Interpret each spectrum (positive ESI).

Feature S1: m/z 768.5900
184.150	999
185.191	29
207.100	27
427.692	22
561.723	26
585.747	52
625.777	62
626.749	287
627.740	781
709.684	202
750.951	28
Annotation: Tentative composition C44H83NO7P+. A better scan would help confirm this. Some main peaks are unassigned, so the spectrum may be mixed. RT = 55.3 min

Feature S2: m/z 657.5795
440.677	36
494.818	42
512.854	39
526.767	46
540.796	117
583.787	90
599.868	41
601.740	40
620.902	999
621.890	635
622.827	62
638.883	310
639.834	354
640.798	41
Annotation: Tentative composition C43H77O4+. A better scan would help confirm this. Some main peaks are unassigned, so the spectrum may be mixed. RT = 55.4 min

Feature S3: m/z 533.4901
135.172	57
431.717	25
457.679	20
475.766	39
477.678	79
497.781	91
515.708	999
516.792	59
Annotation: Ion formula C35H65O3+; adduct and structure open. A better scan would help confirm this. Some main peaks are unassigned, so the spectrum may be mixed. RT = 55.7 min

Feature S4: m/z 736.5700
184.132	999	C10H18NO2+
185.123	283
186.098	126
Annotation: Tentative composition C43H78NO8+. A better scan would help confirm this. Estimated probability 0.82. RT = 55.9 min

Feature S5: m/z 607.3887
95.085	26
383.139	29
439.202	250	C26H32O4P+
495.264	999	C30H40O4P+
551.327	225	C34H48O4P+ loss of C4H8
Annotation: Likely formula C38H55O4P ([M+H]+, ion C38H56O4P+). Estimated probability 0.88. RT = 56.0 min.
Candidates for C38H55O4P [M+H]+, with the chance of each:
CC(C)(C)c1ccc(OP(=O)(Oc2ccc(C(C)(C)C)cc2C(C)(C)C)Oc2ccc(C(C)(C)C)cc2C(C)(C)C)cc1 (in silico) (0.16)
(2-tert-butylphenyl) bis(2,4-ditert-butylphenyl) phosphate, CC(C)(C)c1ccc(OP(=O)(Oc2ccccc2C(C)(C)C)Oc2ccc(C(C)(C)C)cc2C(C)(C)C)c(C(C)(C)C)c1 (0.04)
other (0.80)

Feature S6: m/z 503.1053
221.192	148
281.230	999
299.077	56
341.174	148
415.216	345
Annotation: Reads as siloxane background ion. A better scan would help confirm this. Estimated probability 0.93. RT = 56.1 min

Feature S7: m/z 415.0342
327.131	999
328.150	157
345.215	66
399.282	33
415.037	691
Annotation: Reads as inorganic or metal-containing ion. A better scan would help confirm this. Estimated probability 0.78. RT = 56.1 min

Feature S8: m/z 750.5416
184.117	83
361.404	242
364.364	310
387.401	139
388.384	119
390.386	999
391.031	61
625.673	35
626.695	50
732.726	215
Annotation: Ion formula C43H77NO7P+; adduct and structure open. Likely class: Glycerophospholipids. A better scan would help confirm this. Estimated probability 0.93. RT = 56.4 min

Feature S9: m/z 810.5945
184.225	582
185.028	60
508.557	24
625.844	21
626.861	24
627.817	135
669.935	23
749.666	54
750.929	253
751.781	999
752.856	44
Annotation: Tentative composition C46H85NO8P+. Some main peaks are unassigned, so the spectrum may be mixed. RT = 56.6 min

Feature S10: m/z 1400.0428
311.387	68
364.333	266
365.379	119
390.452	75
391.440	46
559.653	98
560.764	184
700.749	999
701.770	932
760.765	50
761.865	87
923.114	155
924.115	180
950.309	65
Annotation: Tentative composition C78H149N2O14P2+. Another ion of the same compound would help confirm this. Some main peaks are unassigned, so the spectrum may be mixed. RT = 56.6 min

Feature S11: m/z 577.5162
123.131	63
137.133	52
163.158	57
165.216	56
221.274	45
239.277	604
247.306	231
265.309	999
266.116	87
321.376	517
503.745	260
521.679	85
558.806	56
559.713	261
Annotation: Ion formula C37H69O4+; adduct and structure open. A better scan would help confirm this. RT = 56.6 min

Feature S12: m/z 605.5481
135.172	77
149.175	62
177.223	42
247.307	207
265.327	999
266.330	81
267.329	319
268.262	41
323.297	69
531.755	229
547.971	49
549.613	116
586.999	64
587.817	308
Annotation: Ion formula C39H73O4+; adduct and structure open. A better scan would help confirm this. RT = 56.6 min

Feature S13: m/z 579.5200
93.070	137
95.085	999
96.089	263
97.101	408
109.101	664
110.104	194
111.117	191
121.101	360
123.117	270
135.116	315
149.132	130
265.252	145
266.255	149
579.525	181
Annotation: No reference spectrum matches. No confident formula. Fragments with one fitting formula: 149.132 C11H17+, 135.116 C10H15+, 123.117 C9H15+, 121.101 C9H13+, 111.117 C8H15+, 109.101 C8H13+, 97.101 C7H13+, 95.085 C7H11+, 93.070 C7H9+. RT = 56.8 min

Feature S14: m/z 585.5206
93.070	368	C7H9+
95.085	999	C7H11+
97.065	256	C6H9O+
97.101	255	C7H13+
107.085	330	C8H11+
109.101	570	C8H13+
119.085	239	C9H11+
121.101	421	C9H13+
123.117	261	C9H15+
133.101	270	C10H13+
135.117	310	C10H15+
454.460	237
472.304	319
473.307	238
Annotation: Tentative composition C39H69O3+. Another ion of the same compound would help confirm this. Estimated probability 0.88. RT = 56.9 min

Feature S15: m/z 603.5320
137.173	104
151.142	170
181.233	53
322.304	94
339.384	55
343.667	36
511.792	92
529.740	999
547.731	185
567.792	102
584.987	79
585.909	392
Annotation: Tentative composition C39H71O4+. RT = 56.9 min

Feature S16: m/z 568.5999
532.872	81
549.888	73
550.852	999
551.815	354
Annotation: Tentative composition C37H78NO2+. RT = 57.2 min

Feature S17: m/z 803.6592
184.097	999	C9H14NO3+
185.043	149
246.073	24
605.776	26
619.710	49	C44H91+
663.727	183
745.870	25
746.853	82
786.844	127
Annotation: Tentatively the lipid SM 40:1;O3 (C45H91N2O7P, [M+H]+). A better scan would help confirm this. Estimated probability 0.68. RT = 57.4 min

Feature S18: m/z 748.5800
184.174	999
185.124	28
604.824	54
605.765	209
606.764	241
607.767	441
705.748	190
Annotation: Tentative composition C41H83NO8P+. Some main peaks are unassigned, so the spectrum may be mixed. RT = 57.4 min

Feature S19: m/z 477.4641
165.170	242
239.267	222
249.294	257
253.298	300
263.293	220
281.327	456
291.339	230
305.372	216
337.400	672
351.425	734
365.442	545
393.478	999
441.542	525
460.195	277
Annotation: Ion formula C32H61O2+; adduct and structure open. A better scan would help confirm this. Some main peaks are unassigned, so the spectrum may be mixed. RT = 57.5 min

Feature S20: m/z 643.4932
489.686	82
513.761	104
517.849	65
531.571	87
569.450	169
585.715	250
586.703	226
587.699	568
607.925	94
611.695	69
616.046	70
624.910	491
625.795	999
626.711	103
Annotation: Tentative composition C40H67O6+. A better scan would help confirm this. RT = 57.8 min

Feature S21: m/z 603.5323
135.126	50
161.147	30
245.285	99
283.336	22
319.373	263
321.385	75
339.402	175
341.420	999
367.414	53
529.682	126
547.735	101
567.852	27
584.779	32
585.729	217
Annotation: Ion formula C39H71O4+; adduct and structure open. A better scan would help confirm this. RT = 58.0 min

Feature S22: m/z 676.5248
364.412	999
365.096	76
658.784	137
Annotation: Ion formula C37H75NO7P+; adduct and structure open. A better scan would help confirm this. Some main peaks are unassigned, so the spectrum may be mixed. RT = 58.0 min

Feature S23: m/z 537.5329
281.295	200	C18H37N2+
282.278	999	C18H36NO+
299.305	301	C18H39N2O+
Annotation: [M+H]+ of C34H68N2O2; probably N-[2-(hexadecanoylamino)ethyl]hexadecanamide, CCCCCCCCCCCCCCCC(=O)NCCNC(=O)CCCCCCCCCCCCCCC or a near isomer. Estimated probability 0.73. RT = 58.0 min.
Candidates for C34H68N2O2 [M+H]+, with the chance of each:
N-[2-(hexadecanoylamino)ethyl]hexadecanamide, CCCCCCCCCCCCCCCC(=O)NCCNC(=O)CCCCCCCCCCCCCCC (0.73)
2-hexyl-N-[2-(2-hexyldecanoylamino)ethyl]decanamide, CCCCCCCCC(CCCCCC)C(=O)NCCNC(=O)C(CCCCCC)CCCCCCCC (0.04)
other (0.23)

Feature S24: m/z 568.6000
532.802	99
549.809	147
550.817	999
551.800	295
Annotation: Reads as inorganic or metal-containing ion. Estimated probability 0.80. RT = 58.2 min

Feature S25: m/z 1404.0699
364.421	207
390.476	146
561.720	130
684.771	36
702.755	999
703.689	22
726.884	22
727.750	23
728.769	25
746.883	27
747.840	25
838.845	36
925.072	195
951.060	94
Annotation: Ion formula C78H153N2O14P2+; adduct and structure open. Another ion of the same compound would help confirm this. Some main peaks are unassigned, so the spectrum may be mixed. RT = 58.2 min

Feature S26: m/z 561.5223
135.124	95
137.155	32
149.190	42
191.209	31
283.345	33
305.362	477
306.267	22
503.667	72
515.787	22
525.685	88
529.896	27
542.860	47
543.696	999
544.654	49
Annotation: Tentative composition C37H69O3+. A better scan would help confirm this. Some main peaks are unassigned, so the spectrum may be mixed. RT = 58.3 min

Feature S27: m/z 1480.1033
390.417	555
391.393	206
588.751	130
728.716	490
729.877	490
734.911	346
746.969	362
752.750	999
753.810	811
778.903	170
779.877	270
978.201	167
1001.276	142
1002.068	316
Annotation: Tentative composition C84H157N2O14P2+. Another ion of the same compound would help confirm this. Some main peaks are unassigned, so the spectrum may be mixed. RT = 58.5 min

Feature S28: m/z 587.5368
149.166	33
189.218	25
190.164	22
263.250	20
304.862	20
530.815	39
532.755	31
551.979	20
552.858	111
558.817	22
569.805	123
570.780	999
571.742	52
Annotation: Tentative composition C39H71O3+. A better scan would help confirm this. Some main peaks are unassigned, so the spectrum may be mixed. RT = 58.6 min

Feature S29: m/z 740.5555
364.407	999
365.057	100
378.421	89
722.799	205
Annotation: Tentative composition C42H79NO7P+. Estimated probability 0.84. RT = 58.7 min

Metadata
Organism: Homo sapiens
Mass spectrometer: LTQ Orbitrap Velos
Study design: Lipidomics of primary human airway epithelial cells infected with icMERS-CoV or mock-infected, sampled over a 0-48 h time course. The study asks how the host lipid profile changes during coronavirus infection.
Run details: treatment: mock infection; material: primary human airway epithelial cells; method: lipidomics LC-MS/MS positive mode, HSS T3 column, LTQ Orbitrap Velos; time: 0 h
Project: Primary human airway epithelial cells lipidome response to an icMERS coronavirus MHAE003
